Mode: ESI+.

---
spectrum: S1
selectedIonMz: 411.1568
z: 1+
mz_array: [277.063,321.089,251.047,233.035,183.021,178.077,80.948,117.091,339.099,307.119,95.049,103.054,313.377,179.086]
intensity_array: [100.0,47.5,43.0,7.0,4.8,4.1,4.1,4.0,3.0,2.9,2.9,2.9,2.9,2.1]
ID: Ranked ion formulas (unconfirmed): C20H28O7P+ (score 0.73, explains 72%). Top candidate: [M+H]+ of C20H27O7P. Under C20H28O7P+: fragments: 321.089 C16H18O5P+, 277.063 C14H14O4P+, 251.047 C12H12O4P+, 183.021 C8H8O3P+, 117.091 C6H13O2+. Observed at 8.4 min.

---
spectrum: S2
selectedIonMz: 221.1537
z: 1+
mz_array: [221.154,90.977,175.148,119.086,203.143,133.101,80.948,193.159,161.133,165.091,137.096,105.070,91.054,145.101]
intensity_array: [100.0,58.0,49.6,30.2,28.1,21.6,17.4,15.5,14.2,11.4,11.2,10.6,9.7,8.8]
annotation: ["precursor",null,"C13H19+ (loss of CH2O2)","C9H11+","C14H19O+ (loss of H2O)","C10H13+ (loss of C4H8O2)",null,"C13H21O+ (loss of CO)","C12H17+ (loss of C2H4O2)","C10H13O2+ (loss of C4H8)","C9H13O+ (loss of C5H8O)","C8H9+","C7H7+","C11H13+ (loss of C3H8O2)"]
ID: Ion formula C14H21O2+; adduct and structure open. (p = 1.00). Observed at 8.2 min.

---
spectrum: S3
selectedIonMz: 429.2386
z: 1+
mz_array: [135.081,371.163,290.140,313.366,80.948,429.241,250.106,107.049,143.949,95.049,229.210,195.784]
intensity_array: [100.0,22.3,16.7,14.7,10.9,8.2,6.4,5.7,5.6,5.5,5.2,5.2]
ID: Ranked ion formulas (unconfirmed): C24H33N2O5+ (score 0.36, explains 47%). Small ions: 135.081 C9H11O+, 107.049 C7H7O+, 95.049 C6H7O+. Observed at 8.6 min.

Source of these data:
Source given for the study: Ocean Environmental Samples
Acquired on: Q Exactive
Sample: method: Q Exactive
Title: 220420 EcoHABMBARI0421 EnvMetabOrbi
MassIVE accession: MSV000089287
